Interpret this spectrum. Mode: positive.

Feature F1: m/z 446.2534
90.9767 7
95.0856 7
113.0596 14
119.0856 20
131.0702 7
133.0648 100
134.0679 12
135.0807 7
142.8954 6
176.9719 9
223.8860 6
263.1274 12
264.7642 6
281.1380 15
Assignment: C25H36NO6+; most likely C25H32O6 as [M+NH4]+. No structure assigned. This scan alone may not settle the call. Confidence 0.89. Retention time: 294 s.
Annotated peaks: 95.0856 C7H11+ | 113.0596 C6H9O2+ | 119.0856 C9H11+ | 131.0702 C6H11O3+ | 133.0648 C9H9O+ | 135.0807 C9H11O+ | 263.1274 C15H19O4+ loss of C10H17NO2 | 281.1380 C15H21O5+ loss of C10H15NO
Possible structures for C25H32O6 [M+NH4]+ (probability): Cc1ccc(C2OC3COC(c4ccc(C(C)C)cc4)OC3C(C(O)CO)O2)cc1C: 17% | Cc1ccc(C2OCC3OC(c4ccc(C(C)C)cc4)OC(C(O)CO)C3O2)cc1C: 9% | Cc1ccc(C2OC(C(O)CO)C3OC(c4ccc(C)c(C)c4)OC(C)C3O2)cc1C: 4% | not listed: 70%

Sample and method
Sample origin: Homo sapiens
Instrument: Q Exactive
Material: human milk
